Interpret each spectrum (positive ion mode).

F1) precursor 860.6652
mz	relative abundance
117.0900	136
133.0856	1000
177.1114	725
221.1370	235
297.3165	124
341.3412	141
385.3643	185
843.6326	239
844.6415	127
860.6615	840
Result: Likely formula C44H90O14 ([M+NH4]+, ion C44H94NO14+). Estimated probability 0.73. Elutes at 11.3 min.
Possible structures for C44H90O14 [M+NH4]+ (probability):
- CCCCCCCCCCCCCCCCCCOCCOCCOCCOCCOCCOCCOCCOCCOCCOCCOCCOCCOCCO (33%)
- none of these (67%)
Peak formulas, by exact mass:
- 117.0900 C6H13O2+
- 221.1370 C10H21O5+
- 297.3165 C20H41O+
- 341.3412 C22H45O2+
- 385.3643 C24H49O3+
- 843.6326 C44H91O14+
- 844.6415 C43H90NO14+
- 860.6615 precursor

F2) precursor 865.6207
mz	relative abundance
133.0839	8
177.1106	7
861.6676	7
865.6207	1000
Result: Tentative composition C44H90NaO14+. Another ion of the same compound would help confirm this. Estimated probability 0.72. Elutes at 11.3 min.

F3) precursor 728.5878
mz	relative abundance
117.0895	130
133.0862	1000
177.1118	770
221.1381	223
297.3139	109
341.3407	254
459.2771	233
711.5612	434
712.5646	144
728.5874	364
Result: [M+NH4]+ of C38H78O11; a weak lead is CCCCCCCCCCCCCCCCCCOCCOCCOCCOCCOCCOCCOCCOCCOCCOCCO or something close to it. Likely class: Organooxygen compounds. Estimated probability 0.52. Elutes at 11.4 min.
Possible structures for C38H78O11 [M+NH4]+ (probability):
- CCCCCCCCCCCCCCCCCCOCCOCCOCCOCCOCCOCCOCCOCCOCCOCCO (38%)
- none of these (62%)
Peak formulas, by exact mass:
- 117.0895 C6H13O2+
- 297.3139 C20H41O+
- 341.3407 C22H45O2+
- 459.2771 C20H43O11+
- 711.5612 C38H79O11+
- 728.5874 precursor

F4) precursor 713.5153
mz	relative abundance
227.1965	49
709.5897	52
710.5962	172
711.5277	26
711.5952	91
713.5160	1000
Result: Tentative composition C38H74NaO10+. Another ion of the same compound would help confirm this. Elutes at 12.2 min.

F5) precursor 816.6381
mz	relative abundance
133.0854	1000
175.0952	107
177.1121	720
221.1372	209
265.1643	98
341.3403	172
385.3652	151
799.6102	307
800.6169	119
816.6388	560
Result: [M+NH4]+ of C42H86O13; a weak lead is CCCCCCCCCCCCCCCCCCOCCOCCOCCOCCOCCOCCOCCOCCOCCOCCOCCOCCO or something close to it. Estimated probability 0.51. Elutes at 11.3 min.
Possible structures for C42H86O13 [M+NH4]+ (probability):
- CCCCCCCCCCCCCCCCCCOCCOCCOCCOCCOCCOCCOCCOCCOCCOCCOCCOCCO (40%)
- CC(CCC(COCCOCCOCCOCCOCCOCCOCCOCCOCCOCCOCCOCCO)C(C)CC(C)(C)C)CC(C)(C)C (3%)
- none of these (57%)
Peak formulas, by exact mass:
- 175.0952 C8H15O4+
- 221.1372 C10H21O5+
- 265.1643 C12H25O6+
- 341.3403 C22H45O2+
- 385.3652 C24H49O3+
- 799.6102 C42H87O13+
- 800.6169 C41H86NO13+
- 816.6388 precursor

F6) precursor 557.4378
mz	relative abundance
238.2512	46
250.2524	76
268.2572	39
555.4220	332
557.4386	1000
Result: Tentative composition C30H62NaO7+. Another ion of the same compound would help confirm this. Elutes at 11.6 min.

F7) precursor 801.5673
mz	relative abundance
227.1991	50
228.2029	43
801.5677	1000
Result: Likely formula C42H82O12 ([M+Na]+, ion C42H82NaO12+). Another ion of the same compound would help confirm this. Estimated probability 0.72. Elutes at 12.1 min.
Peak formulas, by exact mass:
- 227.1991 C14H27O2+
- 801.5677 precursor

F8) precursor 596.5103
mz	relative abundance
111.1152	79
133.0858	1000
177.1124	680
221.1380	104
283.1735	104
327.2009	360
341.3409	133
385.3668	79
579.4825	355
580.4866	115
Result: [M+NH4]+ of C32H66O8; a weak lead is CCCCCCCCCCCCCCCCCCOCCOCCOCCOCCOCCOCCOCCO or something close to it. Likely class: Organooxygen compounds. Estimated probability 0.52. Elutes at 11.5 min.
Possible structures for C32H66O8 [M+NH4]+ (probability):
- CCCCCCCCCCCCCCCCCCOCCOCCOCCOCCOCCOCCOCCO (52%)
- none of these (48%)
Peak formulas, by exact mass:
- 111.1152 C8H15+
- 283.1735 C12H27O7+
- 327.2009 C14H31O8+
- 579.4825 C32H67O8+

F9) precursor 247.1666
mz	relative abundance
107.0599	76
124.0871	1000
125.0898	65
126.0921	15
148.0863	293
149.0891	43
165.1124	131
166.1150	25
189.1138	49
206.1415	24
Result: Tentative composition C12H19N6+. Estimated probability 0.74. Elutes at 14.2 min.
Peak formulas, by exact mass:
- 107.0599 C6H7N2+
- 124.0871 C6H10N3+
- 148.0863 C8H10N3+
- 165.1124 C8H13N4+
- 189.1138 C10H13N4+

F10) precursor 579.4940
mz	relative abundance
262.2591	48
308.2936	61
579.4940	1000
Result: Tentative composition C34H68NaO5+. Another ion of the same compound would help confirm this. Elutes at 12.4 min.

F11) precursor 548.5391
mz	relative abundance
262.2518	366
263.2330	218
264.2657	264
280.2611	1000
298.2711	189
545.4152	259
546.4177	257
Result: Likely the lipid Cer 36:1;O2 (C36H71NO3, [M+H-H2O]+). Estimated probability 0.74. Elutes at 11.7 min.
Peak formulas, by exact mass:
- 262.2518 C18H32N+
- 264.2657 C18H34N+
- 280.2611 C18H34NO+
- 298.2711 C18H36NO2+

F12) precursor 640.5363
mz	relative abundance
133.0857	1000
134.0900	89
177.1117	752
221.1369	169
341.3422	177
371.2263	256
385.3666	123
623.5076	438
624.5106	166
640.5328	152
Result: [M+NH4]+ of C34H70O9; a weak lead is CCCCCCCCCCCCCCCCCCOCCOCCOCCOCCOCCOCCOCCOCCO or something close to it. Estimated probability 0.52. Elutes at 11.4 min.
Possible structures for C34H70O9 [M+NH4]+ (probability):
- CCCCCCCCCCCCCCCCCCOCCOCCOCCOCCOCCOCCOCCOCCO (52%)
- none of these (48%)
Peak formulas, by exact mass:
- 341.3422 C22H45O2+
- 371.2263 C16H35O9+
- 623.5076 C34H71O9+
- 640.5328 precursor

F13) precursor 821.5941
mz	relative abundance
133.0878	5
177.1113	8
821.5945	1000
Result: Tentative composition C42H86NaO13+. Estimated probability 0.64. Elutes at 11.3 min.
Possible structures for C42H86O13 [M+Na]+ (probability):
- CCCCCCCCCCCCCCCCCCOCCOCCOCCOCCOCCOCCOCCOCCOCCOCCOCCOCCO (23%)
- CCCCCCCCCCCCOCC(C)OCC(C)OCC(C)OCC(C)OCC(C)OCC(C)OCCOCCOCCOCCOCCOCCO (14%)
- none of these (63%)

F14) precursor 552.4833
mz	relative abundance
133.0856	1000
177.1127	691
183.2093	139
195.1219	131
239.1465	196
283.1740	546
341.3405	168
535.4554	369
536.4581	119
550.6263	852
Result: [M+NH4]+ of C30H62O7; a weak lead is CCCCCCCCCCCCCCCCCCOCCOCCOCCOCCOCCOCCO or something close to it. Likely class: Organooxygen compounds. Estimated probability 0.51. Elutes at 11.5 min.
Possible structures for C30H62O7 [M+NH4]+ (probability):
- CCCCCCCCCCCCCCCCCCOCCOCCOCCOCCOCCOCCO (41%)
- none of these (59%)
Peak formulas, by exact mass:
- 183.2093 C13H27+
- 195.1219 C8H19O5+
- 239.1465 C10H23O6+
- 283.1740 C12H27O7+
- 535.4554 C30H63O7+

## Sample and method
Organism listed for the study: Homo sapiens
Mass spectrometer: maXis
Sample: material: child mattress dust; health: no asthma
Study: Mattress Dust
